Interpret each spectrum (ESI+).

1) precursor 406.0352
#1 [406.035, 28] C17H16N3O3S3+ precursor
#2 [362.045, 49] C16H16N3OS3+ loss of CO2
#3 [304.987, 100] C13H9N2OS3+ loss of C4H7NO2
#4 [286.998, 24] C10H11N2O2S3+ loss of C7H5NO
#5 [259.000, 94] C12H7N2OS2+ loss of C5H9NO2S
#6 [243.008, 16] C9H11N2S3+ loss of C8H5NO3
#7 [240.992, 23] C9H9N2S3+ loss of C8H7NO3
#8 [185.950, 33]
#9 [178.032, 28] C9H8NOS+
#10 [168.989, 11] C6H5N2S2+
Identity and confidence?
Ion C17H16N3O3S3+, likely [M+H]+ of C17H15N3O3S3; structure open. Estimated probability 0.74. Eluted at 480 s.
Ranked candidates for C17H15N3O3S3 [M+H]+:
  CC1(C(=O)O)CSC(c2csc(C3CSC(c4ccccc4O)=N3)n2)=N1 (in silico): 22%
  none of these: 78%

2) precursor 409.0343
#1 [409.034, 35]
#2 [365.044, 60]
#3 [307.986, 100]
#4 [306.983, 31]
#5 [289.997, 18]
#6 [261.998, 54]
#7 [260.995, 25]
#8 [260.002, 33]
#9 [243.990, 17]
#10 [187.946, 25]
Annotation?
Likely iron adduct ion: FeC9H23NO11S+. Estimated probability 0.64. Eluted at 480 s.

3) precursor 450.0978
#1 [450.097, 61] C20H24N3O3S3+ precursor
#2 [271.057, 100]
#3 [227.067, 21] C10H15N2S2+
#4 [200.056, 20] C9H14NS2+
#5 [190.032, 64] C10H8NOS+
#6 [180.048, 33] C9H10NOS+
#7 [178.032, 37] C9H8NOS+
#8 [170.009, 29] C7H8NS2+
#9 [166.068, 23] C9H12NS+
#10 [138.037, 60] C7H8NS+
What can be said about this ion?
Best ion formula, uncertain: C20H24N3O3S3+. Estimated probability 0.61. Eluted at 467 s.

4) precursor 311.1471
#1 [311.146, 100] C14H24NaO6+ precursor
#2 [253.141, 8] C12H22NaO4+ loss of C2H2O2
#3 [237.110, 48] C11H18NaO4+ loss of C3H6O2
#4 [195.099, 8] C9H16NaO3+ loss of C5H8O3
#5 [193.083, 16] C9H14NaO3+ loss of C5H10O3
#6 [181.084, 28] C8H14NaO3+ loss of C6H10O3
#7 [179.068, 15] C8H12NaO3+ loss of C6H12O3
#8 [137.057, 22] C6H10NaO2+ loss of C8H14O4
#9 [123.042, 57] C5H8NaO2+ loss of C9H16O4
#10 [121.062, 7] C6H10NaO+ loss of C8H14O5
Annotation?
Ion C14H24NaO6+, likely [M+Na]+ of C14H24O6; structure open. Estimated probability 0.86. Eluted at 466 s.

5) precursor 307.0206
#1 [307.021, 100] C13H11N2O3S2+ precursor
#2 [261.016, 57] C12H9N2OS2+ loss of CH2O2
#3 [249.183, 62]
#4 [249.110, 9]
#5 [229.043, 7] C12H9N2OS+ loss of CH2O2S
#6 [219.989, 81] C10H6NOS2+ loss of C3H5NO2
#7 [203.027, 37] C10H7N2OS+ loss of C3H4O2S
#8 [187.983, 5] C6H6NO2S2+ loss of C7H5NO
#9 [141.978, 5] C5H4NS2+ loss of C8H7NO3
#10 [86.990, 5] C3H3OS+
Best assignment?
Tentatively O=C(O)C1CSC(c2csc(-c3ccccc3O)n2)=N1 (C13H10N2O3S2, [M+H]+). Likely class: Carboxylic acids and derivatives. Estimated probability 0.52. Eluted at 479 s.
Ranked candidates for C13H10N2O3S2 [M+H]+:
  O=C(O)C1CSC(c2csc(-c3ccccc3O)n2)=N1: 52%
  C=COc1ccc2nc(C3=NC(C(=O)O)CS3)sc2c1: 6%
  O=C(O)C1CSC(C=Cc2nc3ccc(O)cc3s2)=N1: 3%
  none of these: 39%

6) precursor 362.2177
#1 [123.081, 26] C8H11O+
#2 [115.075, 13] C6H11O2+
#3 [113.060, 44] C6H9O2+
#4 [111.081, 40] C7H11O+
#5 [101.060, 41] C5H9O2+
#6 [99.044, 100] C5H7O2+
#7 [97.065, 78] C6H9O+
#8 [95.085, 12] C7H11+
#9 [93.070, 17] C7H9+
#10 [85.065, 19] C5H9O+
What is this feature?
Ion C17H32NO7+, likely [M+NH4]+ of C17H28O7; structure open. Estimated probability 0.78. Eluted at 466 s.

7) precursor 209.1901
#1 [209.190, 100] C14H25O+ precursor
#2 [167.143, 13] C11H19O+ loss of C3H6
#3 [153.127, 72] C10H17O+ loss of C4H8
#4 [135.117, 33] C10H15+ loss of C4H10O
#5 [125.096, 39] C8H13O+ loss of C6H12
#6 [109.101, 15] C8H13+ loss of C6H12O
#7 [107.086, 18] C8H11+ loss of C6H14O
#8 [95.086, 35] C7H11+ loss of C7H14O
#9 [84.960, 39]
#10 [83.086, 18] C6H11+ loss of C8H14O
What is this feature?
The ion is C14H25O+. Estimated probability 1.00. Eluted at 466 s.
Ranked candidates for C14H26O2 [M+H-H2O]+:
  2,4,7,9-Tetramethyl-5-decyne-4,7-diol, CC(C)CC(C)(O)C#CC(C)(O)CC(C)C: 30%
  none of these: 70%

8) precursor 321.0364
#1 [321.036, 100] C14H13N2O3S2+ precursor
#2 [261.015, 53] C12H9N2OS2+ loss of C2H4O2
#3 [203.027, 39] C10H7N2OS+ loss of C4H6O2S
#4 [141.978, 3] C5H4NS2+ loss of C9H9NO3
#5 [119.016, 9] C4H7O2S+
#6 [86.990, 13] C3H3OS+
Best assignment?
Tentatively COC(=O)C1CSC(c2csc(-c3ccccc3O)n2)=N1 (C14H12N2O3S2, [M+H]+). Likely class: Carboxylic acids and derivatives. Estimated probability 0.51. Eluted at 473 s.
Ranked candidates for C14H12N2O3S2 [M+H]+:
  COC(=O)C1CSC(c2csc(-c3ccccc3O)n2)=N1: 51%
  COC(=O)C1CSC(C=Cc2nc3ccc(O)cc3s2)=N1: 5%
  none of these: 44%

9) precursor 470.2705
#1 [470.272, 100] C22H41NNaO8+ precursor
#2 [452.264, 39] C22H39NNaO7+ loss of H2O
#3 [429.994, 6]
#4 [351.076, 5]
#5 [259.173, 5]
#6 [226.069, 31] C8H13NNaO5+
#7 [140.069, 6] C5H11NNaO2+
#8 [123.042, 6] C5H8NaO2+
#9 [99.044, 4] C5H7O2+
#10 [97.064, 6] C6H9O+
Best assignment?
Best ion formula, uncertain: C22H41NNaO8+. Another ion of the same compound would help confirm this. Estimated probability 0.68. Eluted at 485 s.

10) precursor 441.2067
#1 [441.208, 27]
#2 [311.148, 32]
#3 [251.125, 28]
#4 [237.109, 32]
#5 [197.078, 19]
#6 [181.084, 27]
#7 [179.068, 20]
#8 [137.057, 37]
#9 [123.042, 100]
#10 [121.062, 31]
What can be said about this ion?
Likely magnesium adduct ion: MgC17H34N2O8Na+. Estimated probability 0.56. Eluted at 466 s.

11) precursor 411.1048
#1 [411.104, 100] C18H23N2O5S2+ precursor
#2 [291.083, 9] C11H19N2O3S2+ loss of C7H4O2
#3 [218.085, 21] C9H16NO3S+ loss of C9H7NO2S
#4 [192.015, 11] C6H10NO2S2+
#5 [138.055, 29] C7H8NO2+
#6 [134.027, 48] C4H8NO2S+
#7 [121.028, 29] C7H5O2+
#8 [117.000, 21] C4H5O2S+
#9 [113.042, 14] C6H9S+
#10 [83.049, 40] C5H7O+
Annotation?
Best ion formula, uncertain: C18H23N2O5S2+. Estimated probability 0.59. Eluted at 471 s.

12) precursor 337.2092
#1 [337.209, 100] C16H30N2NaO4+ precursor
#2 [320.183, 20] C16H27NNaO4+ loss of NH3
#3 [279.120, 3]
#4 [223.094, 3] C10H16NaO4+ loss of C6H14N2
#5 [193.083, 2]
#6 [155.043, 51] C4H8N2NaO3+ loss of C12H22O
#7 [138.016, 4] C4H5NNaO3+ loss of C12H25NO
#8 [123.080, 3] C8H11O+
#9 [123.042, 4] C5H8NaO2+
#10 [91.866, 2]
What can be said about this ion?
Likely Asn-C12:0, CCCCCCCCCCCC(=O)NC(CC(N)=O)C(=O)O or a close isomer (C16H30N2O4, [M+Na]+). Likely class: Carboxylic acids and derivatives. Estimated probability 0.79. Eluted at 469 s.
Ranked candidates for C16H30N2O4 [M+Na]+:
  Asn-C12:0, CCCCCCCCCCCC(=O)NC(CC(N)=O)C(=O)O: 16%
  none of these: 84%

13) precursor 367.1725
#1 [367.173, 85] C17H28NaO7+ precursor
#2 [309.131, 17] C14H22NaO6+ loss of C3H6O
#3 [293.136, 20] C14H22NaO5+ loss of C3H6O2
#4 [237.109, 94] C11H18NaO4+ loss of C6H10O3
#5 [195.100, 13] C9H16NaO3+ loss of C8H12O4
#6 [181.084, 15] C8H14NaO3+ loss of C9H14O4
#7 [179.068, 29] C8H12NaO3+ loss of C9H16O4
#8 [137.057, 52] C6H10NaO2+
#9 [123.042, 100] C5H8NaO2+
#10 [121.062, 30] C6H10NaO+
Annotation?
Ion C17H28NaO7+, likely [M+Na]+ of C17H28O7; structure open. Estimated probability 0.83. Eluted at 472 s.

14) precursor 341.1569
#1 [341.157, 100] C15H26NaO7+ precursor
#2 [237.109, 16] C11H18NaO4+ loss of C4H8O3
#3 [211.094, 21] C9H16NaO4+ loss of C6H10O3
#4 [209.078, 28] C9H14NaO4+ loss of C6H12O3
#5 [197.078, 16] C8H14NaO4+ loss of C7H12O3
#6 [193.083, 23] C9H14NaO3+ loss of C6H12O4
#7 [181.084, 16] C8H14NaO3+ loss of C7H12O4
#8 [137.057, 37] C6H10NaO2+
#9 [123.042, 56] C5H8NaO2+
#10 [97.065, 14] C6H9O+
What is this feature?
Ion C15H26NaO7+, likely [M+Na]+ of C15H26O7; structure open. Estimated probability 0.73. Eluted at 482 s.

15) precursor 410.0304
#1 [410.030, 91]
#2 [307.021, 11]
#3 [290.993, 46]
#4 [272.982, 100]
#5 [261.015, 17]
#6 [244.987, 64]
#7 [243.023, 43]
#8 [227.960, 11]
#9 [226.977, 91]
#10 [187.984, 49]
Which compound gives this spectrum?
Formula candidates: C15H12N3O9S+, score 0.17. Eluted at 465 s.

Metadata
Organism: Escherichia coli
Mass spectrometer: Q Exactive
Preparation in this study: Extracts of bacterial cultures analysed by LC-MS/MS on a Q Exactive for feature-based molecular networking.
This injection: strain: Nissle
Project: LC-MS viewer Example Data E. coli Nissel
Keywords: LC-MS viewer, Feature-based Molecular Networking, Metabolomics, Test Data, KO Mutant, E. coli Nissel
